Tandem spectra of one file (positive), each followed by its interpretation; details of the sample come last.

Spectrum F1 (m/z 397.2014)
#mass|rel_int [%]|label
119.0866|65|C9H11+
149.0228|100|C8H5O3+
161.0952|17|C11H13O+
167.0343|11|C8H7O4+
175.1479|23|C13H19+
195.1241|12|C8H19O5+
285.2235|23|
391.2814|21|
391.3285|11|
397.2057|37|C24H29O5+ (precursor)
Call: Likely formula C24H28O5 ([M+H]+, ion C24H29O5+). This scan alone may not settle the call. Elutes at 154 s.
Chance of each structure for C24H30O6 [M+H-H2O]+: Dimethyldibenzylidene sorbitol, Cc1ccc(C2OC3COC(c4ccc(C)c(C)c4)OC3C(C(O)CO)O2)cc1C: 15%; Cc1ccc(C)c(C2OC3COC(c4cc(C)ccc4C)OC3C(C(O)CO)O2)c1: 3%; something else: 82%

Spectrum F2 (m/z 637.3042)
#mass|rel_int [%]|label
337.0254|10|
393.0876|11|C15H23O8P2+
469.1190|7|C21H27O8P2+ (C12H24 lost)
525.1812|32|C25H35O8P2+ (C8H16 lost)
581.2426|88|C29H43O8P2+ (C4H8 lost)
637.3058|100|C33H51O8P2+ (precursor)
Call: Best ion formula, uncertain: C33H51O8P2+. Another ion of the same compound would help confirm this. Elutes at 159 s.

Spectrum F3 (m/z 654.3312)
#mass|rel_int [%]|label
337.0252|8|
393.0878|10|C15H23O8P2+
525.1810|25|C25H35O8P2+ (C8H19N lost)
581.2432|85|C29H43O8P2+ (C4H11N lost)
637.3058|100|C33H51O8P2+ (NH3 lost)
638.3688|9|
638.7641|10|
638.9689|9|
639.1503|11|
654.3323|16|C33H54NO8P2+ (precursor)
Call: [M+NH4]+ of C33H50O8P2; best candidate, uncertain: CC(C)(C)c1ccc(OP2(=O)OCC3(CO2)COP(=O)(Oc2ccc(C(C)(C)C)cc2C(C)(C)C)OC3)c(C(C)(C)C)c1. Elutes at 160 s.
Chance of each structure for C33H50O8P2 [M+NH4]+: CC(C)(C)c1ccc(OP2(=O)OCC3(CO2)COP(=O)(Oc2ccc(C(C)(C)C)cc2C(C)(C)C)OC3)c(C(C)(C)C)c1: 62%; something else: 38%

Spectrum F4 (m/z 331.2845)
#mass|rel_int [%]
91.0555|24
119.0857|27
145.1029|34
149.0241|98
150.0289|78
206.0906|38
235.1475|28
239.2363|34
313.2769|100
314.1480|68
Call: A weak lead: MG 16:0, C19H38O4, [M+H]+. Elutes at 162 s.

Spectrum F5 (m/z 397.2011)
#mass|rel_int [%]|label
119.0866|33|C9H11+
133.0649|9|C9H9O+
149.0239|100|C8H5O3+
167.0349|13|C8H7O4+
263.1326|6|
279.1609|7|C16H23O4+ (C8H6O lost)
353.2664|13|
379.2832|30|
391.2844|17|
397.2035|29|C24H29O5+ (precursor)
Call: Likely formula C24H28O5 ([M+H]+, ion C24H29O5+). This scan alone may not settle the call. Elutes at 166 s.
Chance of each structure for C24H30O6 [M+H-H2O]+: Dimethyldibenzylidene sorbitol, Cc1ccc(C2OC3COC(c4ccc(C)c(C)c4)OC3C(C(O)CO)O2)cc1C: 17%; Cc1ccc(C)c(C2OC3COC(c4cc(C)ccc4C)OC3C(C(O)CO)O2)c1: 4%; something else: 79%

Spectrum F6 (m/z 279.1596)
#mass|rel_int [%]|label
121.0291|7|C7H5O2+ (C9H18O2 lost)
149.0231|100|C8H5O3+ (C8H18O lost)
205.0855|17|C12H13O3+ (C4H10O lost)
279.1589|10|C16H23O4+ (precursor)
Call: [M+H]+ of C16H22O4; a weak lead is Dibutyl phthalate, CCCCOC(=O)c1ccccc1C(=O)OCCCC or something close to it. Likely class: Benzene and substituted derivatives. Elutes at 172 s.
Chance of each structure for C16H22O4 [M+H]+: Dibutyl phthalate, CCCCOC(=O)c1ccccc1C(=O)OCCCC: 34%; Octyl hydrogen phthalate, CCCCCCCCOC(=O)c1ccccc1C(=O)O: 9%; Butyl isobutyl phthalate, CCCCOC(=O)c1ccccc1C(=O)OCC(C)C: 8%; Diisobutyl phthalate, CC(C)COC(=O)c1ccccc1C(=O)OCC(C)C: 6%; something else: 43%

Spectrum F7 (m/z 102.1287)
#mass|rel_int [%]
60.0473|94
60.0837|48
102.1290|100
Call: Best ion formula, uncertain: C6H16N+. Much of the strong signal is not assigned to this ion. Elutes at 180 s.

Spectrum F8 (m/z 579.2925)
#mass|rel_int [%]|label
301.1407|100|C16H22NaO4+
302.1441|14|
341.2386|12|
367.2835|24|
383.2572|17|
449.3454|11|
552.3977|13|
559.4102|12|
573.3224|11|
573.4224|9|
Call: Best ion formula, uncertain: C32H44NaO8+. Elutes at 189 s.

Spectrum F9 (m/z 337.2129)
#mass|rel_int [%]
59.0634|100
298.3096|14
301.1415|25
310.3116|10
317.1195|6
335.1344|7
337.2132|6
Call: Reads as metal adduct ion. Elutes at 214 s.

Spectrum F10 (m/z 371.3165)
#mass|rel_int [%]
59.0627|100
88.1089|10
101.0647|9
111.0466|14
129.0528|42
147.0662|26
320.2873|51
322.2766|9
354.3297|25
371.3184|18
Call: Ion formula C22H43O4+; adduct and structure open. This scan alone may not settle the call. Much of the strong signal is not assigned to this ion. Elutes at 218 s.

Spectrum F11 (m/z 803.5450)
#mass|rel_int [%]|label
149.0232|4|C8H5O3+
391.2838|38|
413.2666|100|
597.2224|5|
653.2811|21|
670.3076|4|
798.5804|5|
803.5393|39|C48H76NaO8+ (precursor)
Call: Best ion formula, uncertain: C48H76NaO8+. Likely class: Benzene and substituted derivatives. Elutes at 220 s.

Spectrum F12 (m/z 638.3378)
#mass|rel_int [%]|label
271.2056|18|C19H27O+
279.1143|17|
335.1769|27|
453.1222|24|C21H27O7P2+ (C12H27N lost)
509.1848|66|C25H35O7P2+ (C8H19N lost)
565.2470|70|C29H43O7P2+ (C4H11N lost)
621.3098|100|C33H51O7P2+ (NH3 lost)
622.3670|14|
623.1298|15|
638.3368|13|C33H54NO7P2+ (precursor)
Call: Best ion formula, uncertain: C33H54NO7P2+. Elutes at 278 s.
Chance of each structure for C33H50O7P2 [M+NH4]+: CC(C)(C)c1ccc(OP2OCC3(CO2)COP(=O)(Oc2ccc(C(C)(C)C)cc2C(C)(C)C)OC3)c(C(C)(C)C)c1: 39%; something else: 61%

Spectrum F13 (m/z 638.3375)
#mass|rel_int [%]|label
223.0523|5|C11H12O3P+
271.2064|5|C19H27O+
279.1152|6|
335.1783|9|
453.1240|11|C21H27O7P2+ (C12H27N lost)
509.1862|39|C25H35O7P2+ (C8H19N lost)
565.2488|34|C29H43O7P2+ (C4H11N lost)
621.3109|100|C33H51O7P2+ (NH3 lost)
638.3380|25|C33H54NO7P2+ (precursor)
Call: Best ion formula, uncertain: C33H54NO7P2+. Elutes at 289 s.
Chance of each structure for C33H50O7P2 [M+NH4]+: CC(C)(C)c1ccc(OP2OCC3(CO2)COP(=O)(Oc2ccc(C(C)(C)C)cc2C(C)(C)C)OC3)c(C(C)(C)C)c1: 39%; something else: 61%

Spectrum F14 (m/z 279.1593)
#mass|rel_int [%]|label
121.0293|9|C7H5O2+ (C9H18O2 lost)
149.0238|100|C8H5O3+ (C8H18O lost)
205.0866|19|C12H13O3+ (C4H10O lost)
279.1602|13|C16H23O4+ (precursor)
Call: [M+H]+ of C16H22O4; a weak lead is Dibutyl phthalate, CCCCOC(=O)c1ccccc1C(=O)OCCCC or something close to it. Likely class: Benzene and substituted derivatives. Elutes at 301 s.
Chance of each structure for C16H22O4 [M+H]+: Octyl hydrogen phthalate, CCCCCCCCOC(=O)c1ccccc1C(=O)O: 30%; Dibutyl phthalate, CCCCOC(=O)c1ccccc1C(=O)OCCCC: 13%; Diisobutyl phthalate, CC(C)COC(=O)c1ccccc1C(=O)OCC(C)C: 5%; Butyl isobutyl phthalate, CCCCOC(=O)c1ccccc1C(=O)OCC(C)C: 4%; something else: 48%

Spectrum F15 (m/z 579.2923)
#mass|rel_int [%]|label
149.0213|11|C6H6NaO3+
301.1414|100|C16H22NaO4+
391.2864|8|
413.2668|77|
425.3382|5|
433.3322|37|
478.3883|51|
579.2867|10|
Call: Best ion formula, uncertain: C32H44NaO8+. This scan alone may not settle the call. Elutes at 302 s.

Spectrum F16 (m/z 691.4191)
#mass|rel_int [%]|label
301.1410|96|C16H22NaO4+
391.2855|4|
413.2670|100|
433.3340|17|
478.3914|26|
579.2899|9|C32H44NaO8+ (C8H16 lost)
691.4241|15|C40H60NaO8+ (precursor)
Call: Best ion formula, uncertain: C40H60NaO8+. Elutes at 302 s.

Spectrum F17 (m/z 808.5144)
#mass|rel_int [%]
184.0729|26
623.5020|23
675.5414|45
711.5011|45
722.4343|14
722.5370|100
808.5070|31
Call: Best ion formula, uncertain: C44H75NO10P+. Elutes at 304 s.

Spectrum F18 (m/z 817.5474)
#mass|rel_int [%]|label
219.1741|16|C15H23O+
623.5040|25|
632.3348|23|C36H46N3O7+ (C12H27N lost)
675.5446|23|
688.3957|56|C40H54N3O7+ (C8H19N lost)
711.5000|22|
722.5351|57|C45H72NO6+ (C3HN3O lost)
744.4601|18|C44H62N3O7+ (C4H11N lost)
808.5151|20|
817.5482|100|C48H73N4O7+ (precursor)
Call: Best ion formula, uncertain: C48H73N4O7+. This scan alone may not settle the call. Elutes at 304 s.

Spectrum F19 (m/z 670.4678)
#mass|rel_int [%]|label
119.0863|15|C9H11+
340.3576|100|C22H46NO+
385.3009|15|
449.3353|63|
520.4207|22|
653.4587|29|
653.4846|15|
663.3691|29|
663.4019|16|
663.4711|82|
Call: Best ion formula, uncertain: C40H64NO7+. This scan alone may not settle the call. Elutes at 307 s.

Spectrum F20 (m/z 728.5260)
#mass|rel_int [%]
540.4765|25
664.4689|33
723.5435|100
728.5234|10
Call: Best ion formula, uncertain: C40H75NO8P+. This scan alone may not settle the call. Much of the strong signal is not assigned to this ion. Elutes at 312 s.

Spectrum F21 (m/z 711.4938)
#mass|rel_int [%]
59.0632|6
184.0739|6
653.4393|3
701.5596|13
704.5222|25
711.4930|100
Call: Best ion formula, uncertain: C42H67N2O7+. Another ion of the same compound would help confirm this. Elutes at 319 s.

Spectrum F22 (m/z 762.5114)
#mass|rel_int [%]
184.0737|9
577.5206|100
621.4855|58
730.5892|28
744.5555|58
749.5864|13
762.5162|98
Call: Best ion formula, uncertain: C43H73NO8P+. This scan alone may not settle the call. Elutes at 353 s.

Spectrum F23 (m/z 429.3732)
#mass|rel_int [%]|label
57.0747|5|
149.0926|9|
163.1187|19|
165.0909|35|C10H13O2+
429.3702|100|C29H49O2+ (precursor)
Call: Best ion formula, uncertain: C29H49O2+. Elutes at 423 s.

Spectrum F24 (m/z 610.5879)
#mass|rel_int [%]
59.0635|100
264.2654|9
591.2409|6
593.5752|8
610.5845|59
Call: Reads as inorganic or metal-containing ion. This scan alone may not settle the call. Elutes at 428 s.

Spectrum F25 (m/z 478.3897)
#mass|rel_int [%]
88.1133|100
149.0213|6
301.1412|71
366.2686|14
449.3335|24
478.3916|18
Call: Best ion formula, uncertain: C29H52NO4+. This scan alone may not settle the call. Elutes at 451 s.

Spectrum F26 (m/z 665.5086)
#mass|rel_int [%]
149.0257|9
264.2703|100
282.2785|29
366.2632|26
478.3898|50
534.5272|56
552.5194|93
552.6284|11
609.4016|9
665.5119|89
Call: Ion formula C41H70NaO5+; adduct and structure open. Another ion of the same compound would help confirm this. Much of the strong signal is not assigned to this ion. Elutes at 467 s.

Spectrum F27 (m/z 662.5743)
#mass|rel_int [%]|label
313.2751|10|C19H37O3+
385.2729|38|
551.5031|19|C35H67O4+ (C6H9NO lost)
591.4925|100|
642.5386|4|
642.5688|8|
645.5380|5|
648.5085|18|
662.5749|12|C41H76NO5+ (precursor)
Call: Best ion formula, uncertain: C41H76NO5+. This scan alone may not settle the call. Elutes at 469 s.

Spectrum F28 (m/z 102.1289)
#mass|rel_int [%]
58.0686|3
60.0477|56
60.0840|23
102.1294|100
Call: Best ion formula, uncertain: C6H16N+. Elutes at 481 s.

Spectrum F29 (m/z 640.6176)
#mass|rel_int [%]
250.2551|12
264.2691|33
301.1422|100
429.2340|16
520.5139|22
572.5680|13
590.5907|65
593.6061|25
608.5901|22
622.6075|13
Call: Best ion formula, uncertain: C40H82NO4+. This scan alone may not settle the call. Elutes at 493 s.

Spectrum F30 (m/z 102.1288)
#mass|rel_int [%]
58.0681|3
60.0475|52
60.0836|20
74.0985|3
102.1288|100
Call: Best ion formula, uncertain: C6H16N+. Elutes at 494 s.

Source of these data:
Sample origin: Mus musculus
Run details: time: 1 year old; genotype: ABCA1/ABCG1 double knockout, RPE specific (Tyrosinase Cre); method: QTOF positive mode; material: retinal tissue; sex: male
Dataset: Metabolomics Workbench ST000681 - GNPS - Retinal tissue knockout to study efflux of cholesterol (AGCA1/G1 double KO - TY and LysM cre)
